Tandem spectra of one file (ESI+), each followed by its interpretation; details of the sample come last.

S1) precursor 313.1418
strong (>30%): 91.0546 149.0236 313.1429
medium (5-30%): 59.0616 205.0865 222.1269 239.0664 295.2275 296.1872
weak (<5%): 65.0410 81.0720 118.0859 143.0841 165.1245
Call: [M+H]+ of C19H20O4; probably Benzyl butyl phthalate, CCCCOC(=O)c1ccccc1C(=O)OCc1ccccc1 or a near isomer. This scan alone may not settle the call. (p = 0.74). Retention 220 s.
Ranked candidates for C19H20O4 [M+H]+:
  Benzyl butyl phthalate, CCCCOC(=O)c1ccccc1C(=O)OCc1ccccc1: 0.74
  other: 0.26
Peaks:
  91.0546 = C7H7+
  149.0236 = C8H5O3+ (C11H16O lost)
  205.0865 = C12H13O3+ (C7H8O lost)
  313.1429 = C19H21O4+ precursor

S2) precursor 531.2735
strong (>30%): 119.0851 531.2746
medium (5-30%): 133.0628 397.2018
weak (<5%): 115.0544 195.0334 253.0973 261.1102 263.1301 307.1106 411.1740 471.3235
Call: Best ion formula, uncertain: C33H39O6+. This ion alone may not settle the call. (p = 0.74). Retention 221 s.
Peaks:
  119.0851 = C9H11+
  397.2018 = C24H29O5+ (C9H10O lost)
  531.2746 = C33H39O6+ precursor

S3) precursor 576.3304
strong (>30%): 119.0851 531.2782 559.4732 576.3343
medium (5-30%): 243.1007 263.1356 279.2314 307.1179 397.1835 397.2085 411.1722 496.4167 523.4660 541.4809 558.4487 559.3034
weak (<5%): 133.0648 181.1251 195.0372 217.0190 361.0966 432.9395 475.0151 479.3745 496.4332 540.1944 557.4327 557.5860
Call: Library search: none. No formula scored well. Neutral losses: NH3 to 559.3034. Low-mass fragments fit 119.0851 C9H11+. Retention 222 s.

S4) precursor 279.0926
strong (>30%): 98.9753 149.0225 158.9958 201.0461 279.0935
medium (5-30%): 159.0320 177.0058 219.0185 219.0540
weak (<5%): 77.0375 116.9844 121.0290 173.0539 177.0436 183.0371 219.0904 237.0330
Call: Composition C18H16OP+; not identified further. Some main peaks are unassigned, so the spectrum may be mixed. Retention 222 s.

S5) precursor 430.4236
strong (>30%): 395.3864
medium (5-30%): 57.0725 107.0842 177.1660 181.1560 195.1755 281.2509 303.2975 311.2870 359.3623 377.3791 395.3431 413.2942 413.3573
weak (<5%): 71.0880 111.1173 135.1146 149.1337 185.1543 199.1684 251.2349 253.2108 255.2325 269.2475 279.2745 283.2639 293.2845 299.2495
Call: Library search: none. Formula candidates: C26H56NO3+ 0.14. Neutral losses: H2O + NH3 to 395.3864. Retention 228 s.

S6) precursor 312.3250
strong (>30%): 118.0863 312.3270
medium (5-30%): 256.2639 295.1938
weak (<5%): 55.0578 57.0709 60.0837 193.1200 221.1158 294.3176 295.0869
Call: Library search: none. No formula scored well. Neutral losses: C4H8 to 256.2639. Low-mass fragments fit 57.0709 C4H9+. Retention 230 s.

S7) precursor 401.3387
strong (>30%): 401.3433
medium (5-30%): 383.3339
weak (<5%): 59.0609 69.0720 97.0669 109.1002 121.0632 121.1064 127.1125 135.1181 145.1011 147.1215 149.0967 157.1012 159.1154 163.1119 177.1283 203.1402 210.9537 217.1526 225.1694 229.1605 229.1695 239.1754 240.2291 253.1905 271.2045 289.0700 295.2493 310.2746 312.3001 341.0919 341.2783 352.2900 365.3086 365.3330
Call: Composition C27H45O2+; not identified further. This scan alone may not settle the call. Retention 231 s.

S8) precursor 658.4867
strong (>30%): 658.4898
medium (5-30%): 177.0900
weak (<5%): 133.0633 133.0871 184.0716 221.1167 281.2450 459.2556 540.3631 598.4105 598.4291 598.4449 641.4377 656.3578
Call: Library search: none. Formula candidates: C34H69NNaO9+ 0.10. Retention 232 s.

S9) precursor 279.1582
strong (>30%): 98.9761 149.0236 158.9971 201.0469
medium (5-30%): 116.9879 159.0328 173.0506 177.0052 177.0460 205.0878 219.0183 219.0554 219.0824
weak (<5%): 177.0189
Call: Best ion formula, uncertain: C16H23O4+. Possibly formed in the source. Some main peaks are unassigned, so the spectrum may be mixed. Retention 251 s.

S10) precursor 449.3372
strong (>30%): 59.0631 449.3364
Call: Best ion formula, uncertain: C26H45N2O4+. This ion alone may not settle the call. Retention 252 s.

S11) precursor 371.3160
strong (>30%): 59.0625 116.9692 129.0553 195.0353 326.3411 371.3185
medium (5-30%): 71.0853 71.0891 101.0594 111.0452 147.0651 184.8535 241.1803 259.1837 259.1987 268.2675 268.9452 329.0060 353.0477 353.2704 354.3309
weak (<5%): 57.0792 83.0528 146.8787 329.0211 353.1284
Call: Likely Di(2-ethylhexyl) adipate, CCCCC(CC)COC(=O)CCCCC(=O)OCC(CC)CCCC (C22H42O4, [M+H]+). Retention 257 s.

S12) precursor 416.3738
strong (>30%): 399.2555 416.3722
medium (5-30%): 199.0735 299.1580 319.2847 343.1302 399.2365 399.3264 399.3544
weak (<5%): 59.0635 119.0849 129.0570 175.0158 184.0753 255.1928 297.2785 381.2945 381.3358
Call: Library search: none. No formula scored well. Neutral losses: H2O + NH3 to 381.3358. Low-mass fragments fit 119.0849 C9H11+. Retention 258 s.

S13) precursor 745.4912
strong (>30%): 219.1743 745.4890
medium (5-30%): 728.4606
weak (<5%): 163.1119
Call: [M+NH4]+ of C44H61N3O6; best candidate, uncertain: CC(C)(C)c1cc(Cn2c(=O)n(Cc3cc(C(C)(C)C)c(O)c(C(C)(C)C)c3)c(=O)n(Cc3cc(C(C)(C)C)c(O)c(C(C)(C)C)c3)c2=O)ccc1O. (p = 0.67). Retention 258 s.
Ranked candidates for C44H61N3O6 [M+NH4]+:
  CC(C)(C)c1cc(Cn2c(=O)n(Cc3cc(C(C)(C)C)c(O)c(C(C)(C)C)c3)c(=O)n(Cc3cc(C(C)(C)C)c(O)c(C(C)(C)C)c3)c2=O)ccc1O: 0.67
  other: 0.33
Peaks:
  163.1119 = C11H15O+
  219.1743 = C15H23O+
  728.4606 = C44H62N3O6+ (NH3 lost)
  745.4890 = C44H65N4O6+ precursor

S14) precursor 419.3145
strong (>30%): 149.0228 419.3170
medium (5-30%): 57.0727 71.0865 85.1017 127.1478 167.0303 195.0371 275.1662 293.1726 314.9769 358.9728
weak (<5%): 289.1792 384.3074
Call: Ion C26H43O4+, likely [M+H]+ of C26H42O4; structure open. This scan alone may not settle the call. (p = 0.77). Retention 265 s.
Ranked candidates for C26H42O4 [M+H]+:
  Diisononyl phthalate, CC(C)CCCCCCOC(=O)c1ccccc1C(=O)OCCCCCCC(C)C: 0.20
  Octyl decyl phthalate, CCCCCCCCCCOC(=O)c1ccccc1C(=O)OCCCCCCCC: 0.05
  Dinonyl phthalate, CCCCCCCCCOC(=O)c1ccccc1C(=O)OCCCCCCCCC: 0.05
  bis(4,5-dimethylheptyl) benzene-1,2-dicarboxylate, CCC(C)C(C)CCCOC(=O)c1ccccc1C(=O)OCCCC(C)C(C)CC: 0.03
  Bis(3,5,5-trimethylhexyl) phthalate, CC(CCOC(=O)c1ccccc1C(=O)OCCC(C)CC(C)(C)C)CC(C)(C)C: 0.03
  other: 0.64
Peaks:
  71.0865 = C5H11+
  85.1017 = C6H13+
  127.1478 = C9H19+
  149.0228 = C8H5O3+
  419.3170 = C26H43O4+ precursor

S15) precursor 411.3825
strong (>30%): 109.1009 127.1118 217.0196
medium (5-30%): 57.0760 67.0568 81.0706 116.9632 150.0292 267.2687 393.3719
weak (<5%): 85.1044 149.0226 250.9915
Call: Best ion formula, uncertain: C26H51O3+. (p = 0.58). Retention 278 s.
Peaks:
  81.0706 = C6H9+
  109.1009 = C8H13+
  127.1118 = C8H15O+
  267.2687 = C18H35O+ (C8H16O2 lost)
  393.3719 = C26H49O2+ (H2O lost)

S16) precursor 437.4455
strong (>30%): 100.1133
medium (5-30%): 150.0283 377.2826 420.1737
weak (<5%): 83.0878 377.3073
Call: Best ion formula, uncertain: C28H57N2O+. This scan alone may not settle the call. Retention 279 s.

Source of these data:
Organism or sample type: Homo sapiens
Study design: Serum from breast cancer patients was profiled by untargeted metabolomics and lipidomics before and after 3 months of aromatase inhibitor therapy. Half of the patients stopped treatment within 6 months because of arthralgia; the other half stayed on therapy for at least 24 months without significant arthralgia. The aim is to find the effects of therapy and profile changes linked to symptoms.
Material: serum
Method: positive mode
Clinical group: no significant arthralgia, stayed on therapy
Treatment: before aromatase inhibitor therapy
Time: baseline
Study: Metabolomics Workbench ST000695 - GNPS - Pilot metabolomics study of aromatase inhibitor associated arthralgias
Tags: Metabolomics Workbench, ST000695, MS analysis
